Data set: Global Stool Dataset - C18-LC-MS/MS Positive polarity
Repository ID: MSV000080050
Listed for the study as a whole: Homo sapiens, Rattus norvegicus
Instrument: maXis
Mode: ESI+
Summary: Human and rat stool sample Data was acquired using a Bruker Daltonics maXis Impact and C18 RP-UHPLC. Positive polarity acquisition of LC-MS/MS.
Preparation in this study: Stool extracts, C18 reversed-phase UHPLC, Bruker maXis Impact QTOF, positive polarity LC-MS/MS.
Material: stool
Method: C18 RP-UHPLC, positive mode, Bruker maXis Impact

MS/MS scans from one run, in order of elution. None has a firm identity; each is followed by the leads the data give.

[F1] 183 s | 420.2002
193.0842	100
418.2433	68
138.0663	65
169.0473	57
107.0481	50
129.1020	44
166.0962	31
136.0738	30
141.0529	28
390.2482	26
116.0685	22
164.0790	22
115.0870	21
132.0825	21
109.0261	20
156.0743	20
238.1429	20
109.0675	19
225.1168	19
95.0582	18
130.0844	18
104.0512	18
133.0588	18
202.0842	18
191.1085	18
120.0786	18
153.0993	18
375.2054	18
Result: Small ions: 115.0870 C5H11N2O+. No confident formula. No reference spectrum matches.

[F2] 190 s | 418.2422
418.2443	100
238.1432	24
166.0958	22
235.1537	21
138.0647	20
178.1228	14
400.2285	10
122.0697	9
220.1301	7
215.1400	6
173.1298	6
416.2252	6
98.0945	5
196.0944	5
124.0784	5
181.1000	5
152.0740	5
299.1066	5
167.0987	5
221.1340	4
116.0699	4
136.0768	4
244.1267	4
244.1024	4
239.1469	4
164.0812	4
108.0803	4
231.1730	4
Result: Ion formula probably C21H32N5O4+. This scan alone may not settle the call. Estimated probability 0.74.
Peak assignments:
m/z 108.0803 C7H10N+
m/z 116.0699 C5H10NO2+
m/z 136.0768 C8H10NO+
m/z 138.0647 C6H8N3O+
m/z 164.0812 C8H10N3O+
m/z 178.1228 C11H16NO+
m/z 181.1000 C14H13+
m/z 215.1400 C10H19N2O3+
m/z 220.1301 C8H18N3O4+
m/z 231.1730 C16H23O+
m/z 235.1537 C12H19N4O+
m/z 238.1432 C13H20NO3+
m/z 244.1024 C8H14N5O4+
m/z 418.2443 precursor
Chance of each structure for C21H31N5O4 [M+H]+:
25% O=C1CC2(CCCC2)C(O)C(=O)N1CCCCN1CCN(c2ncc(O)cn2)CC1
75% something else

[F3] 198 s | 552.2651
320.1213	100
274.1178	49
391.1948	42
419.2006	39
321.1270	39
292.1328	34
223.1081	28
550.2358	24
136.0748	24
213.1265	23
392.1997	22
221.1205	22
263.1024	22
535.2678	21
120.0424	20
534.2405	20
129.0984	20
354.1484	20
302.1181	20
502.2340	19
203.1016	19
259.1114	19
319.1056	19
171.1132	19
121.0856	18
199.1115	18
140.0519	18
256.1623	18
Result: Likely formula C25H37N5O9 ([M+H]+, ion C25H38N5O9+). This scan alone may not settle the call. Estimated probability 0.71.
Peak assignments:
m/z 121.0856 C5H13O3+
m/z 136.0748 C8H10NO+
m/z 171.1132 C8H15N2O2+
m/z 199.1115 C14H15O+
m/z 203.1016 C8H15N2O4+
m/z 213.1265 C15H17O+
m/z 223.1081 C11H15N2O3+
m/z 256.1623 C7H22N5O5+
m/z 263.1024 C13H15N2O4+
m/z 274.1178 C14H16N3O3+
m/z 292.1328 C19H18NO2+
m/z 354.1484 C12H24N3O9+
m/z 392.1997 C16H30N3O8+
m/z 419.2006 C18H31N2O9+

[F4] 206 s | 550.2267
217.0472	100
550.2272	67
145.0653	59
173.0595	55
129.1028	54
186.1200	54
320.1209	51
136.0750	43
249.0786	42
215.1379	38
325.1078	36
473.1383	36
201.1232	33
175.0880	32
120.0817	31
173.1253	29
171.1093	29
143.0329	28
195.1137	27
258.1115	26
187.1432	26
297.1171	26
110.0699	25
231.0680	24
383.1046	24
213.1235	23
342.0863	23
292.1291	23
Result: Small ions: 129.1028 C6H13N2O+, 120.0817 C8H10N+. Often a marker: 120.0817 (phenylalanine immonium); isomers are possible. No confident formula. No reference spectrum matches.

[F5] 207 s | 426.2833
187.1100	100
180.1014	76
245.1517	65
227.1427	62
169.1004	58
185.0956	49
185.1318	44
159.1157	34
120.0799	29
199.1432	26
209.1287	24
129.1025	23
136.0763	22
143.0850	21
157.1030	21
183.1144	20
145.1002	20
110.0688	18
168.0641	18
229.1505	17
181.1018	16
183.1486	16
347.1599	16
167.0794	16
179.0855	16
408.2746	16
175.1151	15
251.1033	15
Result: Neutral losses: H2O to 408.2746. Small ions: 143.0850 C11H11+, 136.0763 C8H10NO+. Often a marker: 136.0763 (tyrosine immonium); isomers are possible. No confident formula. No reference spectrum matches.

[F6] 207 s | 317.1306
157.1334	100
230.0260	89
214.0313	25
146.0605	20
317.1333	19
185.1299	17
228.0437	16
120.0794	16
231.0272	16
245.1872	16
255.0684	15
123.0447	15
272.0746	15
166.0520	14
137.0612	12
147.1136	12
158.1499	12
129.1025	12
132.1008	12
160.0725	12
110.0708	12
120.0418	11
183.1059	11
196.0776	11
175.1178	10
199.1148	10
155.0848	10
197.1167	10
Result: Small ions: 123.0447 C7H7O2+. No confident formula. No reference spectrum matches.

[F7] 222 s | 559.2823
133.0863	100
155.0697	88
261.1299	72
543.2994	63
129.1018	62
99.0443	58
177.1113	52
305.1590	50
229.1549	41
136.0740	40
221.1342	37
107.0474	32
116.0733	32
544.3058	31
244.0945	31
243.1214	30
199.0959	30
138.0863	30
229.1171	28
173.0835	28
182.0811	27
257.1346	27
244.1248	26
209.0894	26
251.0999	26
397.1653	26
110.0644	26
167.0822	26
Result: No confident formula. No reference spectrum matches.

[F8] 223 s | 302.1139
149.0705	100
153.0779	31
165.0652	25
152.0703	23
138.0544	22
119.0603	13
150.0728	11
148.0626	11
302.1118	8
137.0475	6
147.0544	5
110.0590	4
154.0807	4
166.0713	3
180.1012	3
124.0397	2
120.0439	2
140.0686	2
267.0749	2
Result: Tentatively Cc1ncc(CO)c(C=NNc2ccc(C(=O)O)cc2)c1O (C15H15N3O4, [M+H]+). Estimated probability 0.53.
Peak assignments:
m/z 119.0603 C7H7N2+
m/z 138.0544 C7H8NO2+
m/z 147.0544 C8H7N2O+
m/z 149.0705 C8H9N2O+
m/z 152.0703 C8H10NO2+
m/z 165.0652 C8H9N2O2+
m/z 302.1118 precursor
Chance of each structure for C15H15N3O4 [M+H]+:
53% Cc1ncc(CO)c(C=NNc2ccc(C(=O)O)cc2)c1O
6% Cc1ncc(CO)c(C=NN=Cc2ccc(O)c(O)c2)c1O
4% Cc1ncc(CO)c(C=NNC(=O)c2ccc(O)cc2)c1O
3% Cc1ncc(CO)c(C=NNc2cccc(C(=O)O)c2)c1O
34% something else

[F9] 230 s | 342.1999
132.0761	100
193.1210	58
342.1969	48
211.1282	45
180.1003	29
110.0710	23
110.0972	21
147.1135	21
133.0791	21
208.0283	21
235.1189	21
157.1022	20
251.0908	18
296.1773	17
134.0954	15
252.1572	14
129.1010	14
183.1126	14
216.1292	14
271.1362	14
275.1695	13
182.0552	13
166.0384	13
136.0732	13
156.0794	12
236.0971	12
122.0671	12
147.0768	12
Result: Small ions: 157.1022 C12H13+, 110.0972 C7H12N+. Ranked ion formulas (unconfirmed): C16H28N3O5+ 0.16. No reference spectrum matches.

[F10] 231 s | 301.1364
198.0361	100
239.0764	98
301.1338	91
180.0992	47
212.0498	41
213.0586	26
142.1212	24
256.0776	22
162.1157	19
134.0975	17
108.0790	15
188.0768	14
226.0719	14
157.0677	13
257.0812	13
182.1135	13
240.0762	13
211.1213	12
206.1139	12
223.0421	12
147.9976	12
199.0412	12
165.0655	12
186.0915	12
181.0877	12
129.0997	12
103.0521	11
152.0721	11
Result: Likely formula C17H20N2OS ([M+H]+, ion C17H21N2OS+). Estimated probability 0.78.
Peak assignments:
m/z 134.0975 C9H12N+
m/z 142.1212 C8H16NO+
m/z 157.0677 C8H13OS+
m/z 186.0915 C12H12NO+
m/z 198.0361 C12H8NS+
m/z 211.1213 C14H15N2+
m/z 256.0776 C15H14NOS+
m/z 301.1338 precursor

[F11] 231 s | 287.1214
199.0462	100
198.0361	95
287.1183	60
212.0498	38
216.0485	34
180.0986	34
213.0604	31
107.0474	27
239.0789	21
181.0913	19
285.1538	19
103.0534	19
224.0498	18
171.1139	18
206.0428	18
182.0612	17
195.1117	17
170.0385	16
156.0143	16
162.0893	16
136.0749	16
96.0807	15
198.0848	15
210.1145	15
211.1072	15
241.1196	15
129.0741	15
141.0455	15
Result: Small ions: 96.0807 C6H10N+. No confident formula. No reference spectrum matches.

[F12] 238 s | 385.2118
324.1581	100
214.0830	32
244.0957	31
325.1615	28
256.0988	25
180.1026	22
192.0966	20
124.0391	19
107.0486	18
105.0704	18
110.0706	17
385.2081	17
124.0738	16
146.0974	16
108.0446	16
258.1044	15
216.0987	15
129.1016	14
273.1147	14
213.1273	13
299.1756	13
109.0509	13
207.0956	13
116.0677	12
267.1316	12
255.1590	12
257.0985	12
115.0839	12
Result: Small ions: 146.0974 C10H12N+, 105.0704 C8H9+. No confident formula. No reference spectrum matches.

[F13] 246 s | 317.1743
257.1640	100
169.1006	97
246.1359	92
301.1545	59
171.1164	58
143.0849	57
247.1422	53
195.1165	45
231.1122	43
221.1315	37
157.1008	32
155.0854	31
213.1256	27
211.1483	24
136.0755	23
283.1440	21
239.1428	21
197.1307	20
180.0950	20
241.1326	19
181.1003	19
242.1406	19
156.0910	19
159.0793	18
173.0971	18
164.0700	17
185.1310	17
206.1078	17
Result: Ion formula probably C19H25O4+. Much of the strong signal is not assigned to this ion.

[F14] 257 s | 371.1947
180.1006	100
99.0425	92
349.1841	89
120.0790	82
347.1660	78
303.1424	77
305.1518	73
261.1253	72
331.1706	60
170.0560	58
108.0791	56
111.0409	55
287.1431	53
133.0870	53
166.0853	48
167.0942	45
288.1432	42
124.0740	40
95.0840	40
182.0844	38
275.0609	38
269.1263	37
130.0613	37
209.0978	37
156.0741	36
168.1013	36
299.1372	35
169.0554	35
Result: Ion formula probably C21H27N2O4+. This scan alone may not settle the call.

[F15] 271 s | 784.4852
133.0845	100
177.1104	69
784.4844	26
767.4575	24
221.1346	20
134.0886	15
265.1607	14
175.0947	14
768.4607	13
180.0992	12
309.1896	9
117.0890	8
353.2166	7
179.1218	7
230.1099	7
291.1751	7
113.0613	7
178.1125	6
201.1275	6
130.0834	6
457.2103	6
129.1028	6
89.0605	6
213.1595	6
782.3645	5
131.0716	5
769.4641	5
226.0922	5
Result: Likely HO-PEG17-OH, OCCOCCOCCOCCOCCOCCOCCOCCOCCOCCOCCOCCOCCOCCOCCOCCOCCO (C34H70O18, [M+NH4]+). This scan alone may not settle the call. Estimated probability 0.76.
Peak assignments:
m/z 89.0605 C4H9O2+ (piece *CCOCCO)
m/z 133.0845 C6H13O3+ (piece *CCOCCOCCO)
m/z 201.1275 C14H17O+
m/z 226.0922 C7H16NO7+
m/z 291.1751 C21H23O+
m/z 309.1896 C14H29O7+ (piece *CCOCCOCCOCCOCCOCCOCCO)
m/z 353.2166 C16H33O8+ (piece *CCOCCOCCOCCOCCOCCOCCOCCO)
m/z 767.4575 C34H71O18+
m/z 768.4607 C33H70NO18+
m/z 784.4844 precursor
Chance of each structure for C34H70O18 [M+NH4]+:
76% HO-PEG17-OH, OCCOCCOCCOCCOCCOCCOCCOCCOCCOCCOCCOCCOCCOCCOCCOCCOCCO
24% something else

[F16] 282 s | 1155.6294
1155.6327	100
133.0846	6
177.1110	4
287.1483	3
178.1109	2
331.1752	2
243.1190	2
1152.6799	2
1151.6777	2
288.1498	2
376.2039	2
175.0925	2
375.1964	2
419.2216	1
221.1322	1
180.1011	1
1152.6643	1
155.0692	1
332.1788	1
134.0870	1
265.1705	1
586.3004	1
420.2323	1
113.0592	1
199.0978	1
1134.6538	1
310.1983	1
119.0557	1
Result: No confident formula. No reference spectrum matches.

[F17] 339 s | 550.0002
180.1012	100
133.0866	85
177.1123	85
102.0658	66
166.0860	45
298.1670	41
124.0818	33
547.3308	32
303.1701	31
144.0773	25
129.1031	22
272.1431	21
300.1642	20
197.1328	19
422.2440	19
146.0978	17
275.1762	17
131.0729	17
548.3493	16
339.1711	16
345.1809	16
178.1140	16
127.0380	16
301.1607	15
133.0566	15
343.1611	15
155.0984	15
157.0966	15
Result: Small ions: 129.1031 C6H13N2O+. Ranked ion formulas (unconfirmed): C17H24BrCl2KN5O4+ 0.19. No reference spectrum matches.

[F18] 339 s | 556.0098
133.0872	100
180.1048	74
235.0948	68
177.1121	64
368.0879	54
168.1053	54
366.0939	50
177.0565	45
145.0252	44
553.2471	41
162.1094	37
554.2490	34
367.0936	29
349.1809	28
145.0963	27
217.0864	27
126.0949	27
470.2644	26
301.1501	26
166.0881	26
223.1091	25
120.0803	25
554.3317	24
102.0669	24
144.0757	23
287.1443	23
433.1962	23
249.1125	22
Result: Small ions: 145.0963 C6H13N2O2+, 144.0757 C5H10N3O2+, 120.0803 C8H10N+. Often a marker: 120.0803 (phenylalanine immonium); isomers are possible. No confident formula. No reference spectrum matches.

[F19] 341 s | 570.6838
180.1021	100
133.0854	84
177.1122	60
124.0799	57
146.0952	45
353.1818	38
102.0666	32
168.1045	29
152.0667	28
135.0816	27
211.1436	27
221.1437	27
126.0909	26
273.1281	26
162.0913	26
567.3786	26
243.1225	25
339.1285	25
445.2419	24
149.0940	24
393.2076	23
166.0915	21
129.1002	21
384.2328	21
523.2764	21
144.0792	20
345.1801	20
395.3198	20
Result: Small ions: 135.0816 C9H11O+. No confident formula. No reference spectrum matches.
